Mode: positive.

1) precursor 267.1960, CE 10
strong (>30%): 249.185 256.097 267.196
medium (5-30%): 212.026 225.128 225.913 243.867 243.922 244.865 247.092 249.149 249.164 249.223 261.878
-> Tentative composition C16H27O3+.

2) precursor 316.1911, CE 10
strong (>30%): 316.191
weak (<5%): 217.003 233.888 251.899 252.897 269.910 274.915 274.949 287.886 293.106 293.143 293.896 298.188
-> Tentative composition C19H26NO3+. A better scan would help confirm this.

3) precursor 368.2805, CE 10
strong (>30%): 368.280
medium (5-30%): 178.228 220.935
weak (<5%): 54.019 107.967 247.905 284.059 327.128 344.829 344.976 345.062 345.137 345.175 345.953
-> Composition C21H38NO4+; not identified further. A better scan would help confirm this.

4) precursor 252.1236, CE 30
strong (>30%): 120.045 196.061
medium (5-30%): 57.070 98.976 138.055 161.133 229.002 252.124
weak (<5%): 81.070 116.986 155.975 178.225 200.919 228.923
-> Ion C13H18NO4+, likely [M+H]+ of C13H17NO4; structure open.
Fragment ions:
  57.070 C4H9+
  81.070 C6H9+
  120.045 C7H6NO+
  138.055 C7H8NO2+
  161.133 C12H17+ (CHNO4 lost)
  196.061 C9H10NO4+ (C4H8 lost)
  252.124 C13H18NO4+ precursor

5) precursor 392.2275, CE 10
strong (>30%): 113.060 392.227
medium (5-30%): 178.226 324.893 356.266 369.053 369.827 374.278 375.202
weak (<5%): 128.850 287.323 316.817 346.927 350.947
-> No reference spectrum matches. Formula candidates: C18H34NO8+, score 0.09. Low-mass fragments fit 113.060 C6H9O2+.

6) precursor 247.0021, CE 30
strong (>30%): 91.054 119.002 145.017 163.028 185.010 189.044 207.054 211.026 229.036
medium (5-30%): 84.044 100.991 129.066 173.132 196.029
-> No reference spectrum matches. Formula: undetermined. Neutral losses: HCl to 211.026. Low-mass fragments fit 91.054 C7H7+, 84.044 C4H6NO+.

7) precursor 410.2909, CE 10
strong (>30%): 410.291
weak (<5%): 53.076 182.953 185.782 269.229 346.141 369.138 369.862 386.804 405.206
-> Composition C23H40NO5+; not identified further. A better scan would help confirm this.

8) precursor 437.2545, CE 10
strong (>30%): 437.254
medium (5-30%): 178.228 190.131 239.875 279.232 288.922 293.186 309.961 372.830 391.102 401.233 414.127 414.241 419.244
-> Tentative composition C24H37O7+. A better scan would help confirm this.

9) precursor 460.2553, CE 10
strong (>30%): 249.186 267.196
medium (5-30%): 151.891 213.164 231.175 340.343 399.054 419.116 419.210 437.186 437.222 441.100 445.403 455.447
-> Ion C22H38NO9+, likely [M+NH4]+ of C22H34O9; structure open. A better scan would help confirm this.
Fragment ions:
  213.164 C16H21+
  231.175 C16H23O+
  249.186 C16H25O2+
  267.196 C16H27O3+

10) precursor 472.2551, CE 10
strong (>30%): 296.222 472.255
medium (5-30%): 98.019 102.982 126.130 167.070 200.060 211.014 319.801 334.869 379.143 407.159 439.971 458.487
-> Tentative composition C23H38NO9+. A better scan would help confirm this.
Fragment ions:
  167.070 C9H11O3+
  296.222 C17H30NO3+
  472.255 C23H38NO9+ precursor

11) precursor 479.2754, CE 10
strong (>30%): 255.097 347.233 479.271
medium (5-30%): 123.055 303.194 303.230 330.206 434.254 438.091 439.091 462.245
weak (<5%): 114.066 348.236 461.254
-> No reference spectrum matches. Formula: undetermined. Neutral losses: CH3NO to 434.254, C5H8O4 to 347.233.

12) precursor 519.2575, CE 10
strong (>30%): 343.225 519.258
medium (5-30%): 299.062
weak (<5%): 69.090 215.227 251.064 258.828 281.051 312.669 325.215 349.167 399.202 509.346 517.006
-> Tentative composition C26H40NaO9+.
Fragment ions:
  325.215 C20H30NaO2+
  343.225 C20H32NaO3+
  399.202 C20H31O8+
  519.258 C26H40NaO9+ precursor

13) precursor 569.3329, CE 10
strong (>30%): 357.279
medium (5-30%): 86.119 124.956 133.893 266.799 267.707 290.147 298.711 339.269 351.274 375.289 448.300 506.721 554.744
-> Tentative composition C30H49O10+. A better scan would help confirm this.
Fragment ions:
  339.269 C24H35O+
  351.274 C18H39O6+
  357.279 C24H37O2+
  375.289 C24H39O3+

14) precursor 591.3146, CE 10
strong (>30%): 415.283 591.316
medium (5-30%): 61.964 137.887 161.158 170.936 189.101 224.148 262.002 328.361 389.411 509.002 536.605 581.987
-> Tentative composition C30H48NaO10+.

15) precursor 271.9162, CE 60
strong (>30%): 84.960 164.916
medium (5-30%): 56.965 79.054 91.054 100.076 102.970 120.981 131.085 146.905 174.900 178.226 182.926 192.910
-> Reads as inorganic or metal-containing ion.

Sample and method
Species named by the depositors: Homo sapiens
Data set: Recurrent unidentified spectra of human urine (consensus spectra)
